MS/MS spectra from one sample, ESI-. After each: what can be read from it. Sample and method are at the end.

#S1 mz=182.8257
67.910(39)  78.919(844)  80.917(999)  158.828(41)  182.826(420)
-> Likely inorganic or metal-containing ion. Estimated probability 0.65. Retention 464 s. CE 53.

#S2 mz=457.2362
78.959(999)(O3P-)  96.970(34)  152.997(212)(C3H6O5P-)  457.236(229)(C23H38O7P- precursor)
-> Tentatively the lipid LPA 20:4 (C23H39O7P, [M-H]-). This scan alone may not settle the call. Estimated probability 0.56. Retention 466 s. CE 53.

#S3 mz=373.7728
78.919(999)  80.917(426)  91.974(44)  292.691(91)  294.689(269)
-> Likely inorganic or metal-containing ion. Estimated probability 0.80. The spectrum may be mixed. Retention 466 s. CE 53.

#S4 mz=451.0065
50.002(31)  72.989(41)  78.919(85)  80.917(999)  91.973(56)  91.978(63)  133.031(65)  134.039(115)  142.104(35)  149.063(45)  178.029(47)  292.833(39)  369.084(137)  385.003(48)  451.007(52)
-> Likely inorganic or metal-containing ion. Estimated probability 0.80. Retention 466 s. CE 53.

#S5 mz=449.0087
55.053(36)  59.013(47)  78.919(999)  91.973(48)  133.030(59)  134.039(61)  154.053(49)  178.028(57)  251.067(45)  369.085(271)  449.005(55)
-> Likely inorganic or metal-containing ion. Estimated probability 0.80. Retention 466 s. CE 53.

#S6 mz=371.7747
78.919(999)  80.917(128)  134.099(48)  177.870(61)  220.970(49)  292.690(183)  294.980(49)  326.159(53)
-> Likely inorganic or metal-containing ion. Estimated probability 0.80. Retention 467 s. CE 53.

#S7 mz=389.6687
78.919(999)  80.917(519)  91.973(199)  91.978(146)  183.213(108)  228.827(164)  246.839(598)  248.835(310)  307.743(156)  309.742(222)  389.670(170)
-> Likely inorganic or metal-containing ion. Estimated probability 0.80. Retention 467 s. CE 53.

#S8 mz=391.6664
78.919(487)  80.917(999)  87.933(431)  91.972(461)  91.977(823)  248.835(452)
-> Likely inorganic or metal-containing ion. Estimated probability 0.80. Retention 469 s. CE 53.

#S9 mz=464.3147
78.959(999)(O3P-)  140.013(80)(C2H7NO4P-)  196.039(30)  267.269(70)(C18H35O-)  464.315(325)(C23H47NO6P- precursor)
-> Ion C23H47NO6P-, likely [M-H]- of C23H48NO6P; structure open. Estimated probability 0.99. Retention 470 s. CE 53.

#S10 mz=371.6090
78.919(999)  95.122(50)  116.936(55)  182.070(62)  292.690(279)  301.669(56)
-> Likely inorganic or metal-containing ion. Estimated probability 0.65. Retention 470 s. CE 53.

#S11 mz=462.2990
62.964(20)  78.959(999)(O3P-)  140.013(64)(C2H7NO4P-)  196.039(24)  462.299(295)(C23H45NO6P- precursor)
-> Probably LPE O-18:2, C23H46NO6P, as [M-H]-. Estimated probability 0.79. Retention 470 s. CE 53.

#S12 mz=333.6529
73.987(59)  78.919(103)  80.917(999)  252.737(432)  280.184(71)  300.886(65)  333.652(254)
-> Likely inorganic or metal-containing ion. Estimated probability 0.80. Retention 470 s. CE 53.

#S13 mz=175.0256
69.035(166)(C4H5O-)  85.968(51)  87.009(999)(C3H3O3- loss of C3H4O3)  113.026(72)
-> Ion formula probably C6H7O6-. Estimated probability 0.86. Retention 473 s. CE 53.

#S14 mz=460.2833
78.959(999)(O3P-)  137.002(20)  140.013(71)(C2H7NO4P-)  196.039(22)  460.284(334)(C23H43NO6P- precursor)
-> Ion formula probably C23H43NO6P-. Estimated probability 0.66. Retention 474 s. CE 53.

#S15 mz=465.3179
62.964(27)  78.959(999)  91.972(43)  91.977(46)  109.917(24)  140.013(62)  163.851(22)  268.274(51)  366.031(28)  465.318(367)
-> Tentatively the lipid LPE O-18:1 (C23H48NO6P, [M-H]-). What was isolated is the M+1 isotope of that ion. Estimated probability 0.51. Retention 474 s. CE 53.

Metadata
Species: Rattus norvegicus
Mass spectrometer: Thermo Q Exactive Orbitrap
Study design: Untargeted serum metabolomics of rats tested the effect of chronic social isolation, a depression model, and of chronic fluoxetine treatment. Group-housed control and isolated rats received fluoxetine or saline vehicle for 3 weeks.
Time: 3 weeks treatment
Treatment: vehicle (saline)
Material: serum
Health: control (group housed)
Run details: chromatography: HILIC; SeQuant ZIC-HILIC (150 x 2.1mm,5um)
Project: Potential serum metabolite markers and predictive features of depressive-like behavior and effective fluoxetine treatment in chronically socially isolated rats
